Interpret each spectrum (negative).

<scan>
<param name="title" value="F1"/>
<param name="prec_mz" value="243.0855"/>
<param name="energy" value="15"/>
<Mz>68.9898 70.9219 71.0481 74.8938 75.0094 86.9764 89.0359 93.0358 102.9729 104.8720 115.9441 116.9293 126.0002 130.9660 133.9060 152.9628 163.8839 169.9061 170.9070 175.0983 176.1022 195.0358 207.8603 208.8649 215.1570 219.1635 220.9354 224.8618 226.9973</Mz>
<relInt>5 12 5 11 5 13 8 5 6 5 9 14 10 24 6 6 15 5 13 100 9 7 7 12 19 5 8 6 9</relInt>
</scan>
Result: Best ion formula, uncertain: C9H16NaO6-. Another ion of the same compound would help confirm this. Some main peaks are unassigned, so the spectrum may be mixed. RT = 4.3 min

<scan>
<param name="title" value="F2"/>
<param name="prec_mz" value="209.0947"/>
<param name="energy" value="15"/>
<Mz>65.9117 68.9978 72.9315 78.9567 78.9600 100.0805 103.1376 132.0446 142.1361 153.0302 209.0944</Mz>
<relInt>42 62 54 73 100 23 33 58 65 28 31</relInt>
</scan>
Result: Best ion formula, uncertain: C8H18O4P-. This scan alone may not settle the call. Some main peaks are unassigned, so the spectrum may be mixed. RT = 5.0 min

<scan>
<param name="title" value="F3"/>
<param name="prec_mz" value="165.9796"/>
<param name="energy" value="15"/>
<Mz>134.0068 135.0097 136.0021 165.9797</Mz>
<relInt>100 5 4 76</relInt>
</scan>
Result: Likely 2-Mercaptobenzothiazole, Sc1nc2ccccc2s1 (C7H5NS2, [M-H]-). Likely class: Benzothiazoles. RT = 5.3 min.
Peak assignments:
  134.0068 C7H4NS- loss of S
  165.9797 precursor
Possible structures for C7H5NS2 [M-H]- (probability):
  2-Mercaptobenzothiazole, Sc1nc2ccccc2s1, p=0.86
  1,2-benzodithiol-3-imine, N=c1ssc2ccccc12, p=0.06
  other, p=0.08

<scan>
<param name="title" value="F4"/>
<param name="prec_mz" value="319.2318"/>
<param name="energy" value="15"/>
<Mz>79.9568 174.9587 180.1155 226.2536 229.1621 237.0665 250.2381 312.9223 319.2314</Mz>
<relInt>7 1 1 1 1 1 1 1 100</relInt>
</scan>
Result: Best ion formula, uncertain: C17H35O3S-. RT = 7.9 min.
Possible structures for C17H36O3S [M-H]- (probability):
  heptadecane-1-sulfonic acid, CCCCCCCCCCCCCCCCCS(=O)(=O)O, p=0.42
  other, p=0.58

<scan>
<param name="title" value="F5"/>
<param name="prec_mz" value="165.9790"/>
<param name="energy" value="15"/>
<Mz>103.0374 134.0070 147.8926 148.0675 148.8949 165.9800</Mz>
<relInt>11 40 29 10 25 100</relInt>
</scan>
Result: [M-H]- of C7H5NS2; best candidate, uncertain: 2-Mercaptobenzothiazole, Sc1nc2ccccc2s1. RT = 5.8 min

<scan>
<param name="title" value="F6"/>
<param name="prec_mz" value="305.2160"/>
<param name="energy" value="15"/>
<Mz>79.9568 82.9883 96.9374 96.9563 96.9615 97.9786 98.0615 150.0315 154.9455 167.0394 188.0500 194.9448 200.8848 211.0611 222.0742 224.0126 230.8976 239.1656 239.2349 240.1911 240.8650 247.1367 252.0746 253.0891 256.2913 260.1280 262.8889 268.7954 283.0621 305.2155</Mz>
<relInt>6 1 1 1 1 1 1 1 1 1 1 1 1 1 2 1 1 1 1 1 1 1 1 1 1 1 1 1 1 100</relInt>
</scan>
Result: Best ion formula, uncertain: C16H33O3S-. RT = 7.5 min

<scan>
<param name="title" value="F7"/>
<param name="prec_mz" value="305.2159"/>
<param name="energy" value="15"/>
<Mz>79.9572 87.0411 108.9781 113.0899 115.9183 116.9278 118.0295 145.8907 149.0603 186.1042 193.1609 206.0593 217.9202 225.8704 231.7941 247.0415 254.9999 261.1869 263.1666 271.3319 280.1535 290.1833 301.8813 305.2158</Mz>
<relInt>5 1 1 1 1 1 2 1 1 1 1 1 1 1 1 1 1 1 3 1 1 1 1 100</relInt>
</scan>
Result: Best ion formula, uncertain: C16H33O3S-. RT = 7.6 min

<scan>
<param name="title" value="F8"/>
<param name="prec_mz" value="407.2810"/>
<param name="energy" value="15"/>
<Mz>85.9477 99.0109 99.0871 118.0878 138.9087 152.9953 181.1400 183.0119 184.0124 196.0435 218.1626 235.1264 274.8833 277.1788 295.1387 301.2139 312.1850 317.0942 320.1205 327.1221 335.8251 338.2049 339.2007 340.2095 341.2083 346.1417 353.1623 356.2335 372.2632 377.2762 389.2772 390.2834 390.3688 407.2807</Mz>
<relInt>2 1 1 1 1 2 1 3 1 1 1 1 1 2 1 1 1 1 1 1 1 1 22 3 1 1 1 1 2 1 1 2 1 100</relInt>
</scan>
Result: Best ion formula, uncertain: C24H39O5-. RT = 7.1 min

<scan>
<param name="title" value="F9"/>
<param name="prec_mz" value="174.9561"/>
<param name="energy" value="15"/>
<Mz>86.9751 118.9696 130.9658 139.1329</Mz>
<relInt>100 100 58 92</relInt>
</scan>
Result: Likely inorganic or metal-containing ion. This scan alone may not settle the call. RT = 5.0 min

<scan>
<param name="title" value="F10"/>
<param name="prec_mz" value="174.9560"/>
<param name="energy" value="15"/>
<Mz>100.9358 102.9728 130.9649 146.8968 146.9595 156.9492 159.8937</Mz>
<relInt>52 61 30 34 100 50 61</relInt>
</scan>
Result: Likely inorganic or metal-containing ion. This scan alone may not settle the call. RT = 5.2 min

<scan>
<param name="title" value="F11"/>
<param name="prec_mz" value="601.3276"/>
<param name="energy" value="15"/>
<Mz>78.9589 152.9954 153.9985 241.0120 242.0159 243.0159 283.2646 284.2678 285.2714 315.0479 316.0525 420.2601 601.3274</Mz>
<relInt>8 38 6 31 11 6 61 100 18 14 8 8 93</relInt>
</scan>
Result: Best ion formula, uncertain: C27H52O12P-. The selected precursor is its M+2 isotope peak. RT = 8.0 min

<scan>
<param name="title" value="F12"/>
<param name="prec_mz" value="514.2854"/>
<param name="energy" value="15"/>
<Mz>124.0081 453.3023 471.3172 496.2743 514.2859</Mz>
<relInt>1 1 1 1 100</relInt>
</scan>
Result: Ion C26H44NO7S-, likely [M-H]- of C26H45NO7S; structure open. RT = 6.9 min.
Peak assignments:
  124.0081 C2H6NO3S-
  496.2743 C26H42NO6S- loss of H2O
  514.2859 precursor
Possible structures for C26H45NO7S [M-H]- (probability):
  CC(CCC(=O)NCCS(=O)(=O)O)C1CCC2C3(O)CCC4CC(O)CCC4(C)C3CC(O)C12C, p=0.23
  Taurocholic acid, CC(CCC(=O)NCCS(=O)(=O)O)C1CCC2C3C(O)CC4CC(O)CCC4(C)C3CC(O)C12C, p=0.11
  taurohyocholic acid, CC(CCC(=O)NCCS(=O)(=O)O)C1CCC2C3C(O)C(O)C4CC(O)CCC4(C)C3CCC12C, p=0.10
  CC(CCC(=O)NCCS(=O)(=O)O)C1CCC2C3CC(O)C4CC(O)CCC4(C)C3CC(O)C12C, p=0.09
  other, p=0.47

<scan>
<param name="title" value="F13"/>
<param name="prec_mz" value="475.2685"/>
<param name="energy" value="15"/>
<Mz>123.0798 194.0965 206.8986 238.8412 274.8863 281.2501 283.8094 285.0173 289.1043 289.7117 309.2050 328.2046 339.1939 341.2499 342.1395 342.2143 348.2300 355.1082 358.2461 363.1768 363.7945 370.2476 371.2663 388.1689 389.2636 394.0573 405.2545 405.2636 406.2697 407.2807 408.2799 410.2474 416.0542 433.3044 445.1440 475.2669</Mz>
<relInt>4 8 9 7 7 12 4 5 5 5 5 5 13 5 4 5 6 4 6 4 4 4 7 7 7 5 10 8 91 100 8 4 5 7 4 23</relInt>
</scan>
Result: Best ion formula, uncertain: C25H40NaO7-. Another ion of the same compound would help confirm this. RT = 7.2 min.
Peak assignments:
  123.0798 C6H12NaO-
  309.2050 C16H30NaO4-
  339.1939 C20H28NaO3-
  341.2499 C23H33O2-
  407.2807 C24H39O5- loss of CHNaO2
  475.2669 precursor

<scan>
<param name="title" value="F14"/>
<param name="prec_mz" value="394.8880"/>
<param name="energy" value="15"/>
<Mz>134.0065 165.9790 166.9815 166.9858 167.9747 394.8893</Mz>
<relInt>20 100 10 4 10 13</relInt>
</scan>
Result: Likely inorganic or metal-containing ion. RT = 5.3 min

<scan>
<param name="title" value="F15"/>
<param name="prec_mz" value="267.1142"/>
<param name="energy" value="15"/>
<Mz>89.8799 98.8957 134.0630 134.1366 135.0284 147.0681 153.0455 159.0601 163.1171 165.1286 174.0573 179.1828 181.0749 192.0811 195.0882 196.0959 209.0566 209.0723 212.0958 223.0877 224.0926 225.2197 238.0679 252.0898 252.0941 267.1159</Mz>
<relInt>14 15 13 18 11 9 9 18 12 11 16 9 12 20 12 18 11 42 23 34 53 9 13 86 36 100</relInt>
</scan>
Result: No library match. No formula scored well. Precursor loses C2H5NO2 to 192.0811. RT = 7.2 min

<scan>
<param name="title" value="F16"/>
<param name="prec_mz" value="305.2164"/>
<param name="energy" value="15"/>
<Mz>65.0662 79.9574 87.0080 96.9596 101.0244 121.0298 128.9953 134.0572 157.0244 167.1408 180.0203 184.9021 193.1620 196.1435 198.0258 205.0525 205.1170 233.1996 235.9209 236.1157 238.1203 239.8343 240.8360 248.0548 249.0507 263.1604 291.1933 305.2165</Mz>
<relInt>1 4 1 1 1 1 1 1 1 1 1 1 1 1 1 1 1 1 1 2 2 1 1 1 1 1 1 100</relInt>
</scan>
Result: Best ion formula, uncertain: C16H33O3S-. RT = 7.7 min

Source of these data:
Instrument: Waters SYNAPT G2-S
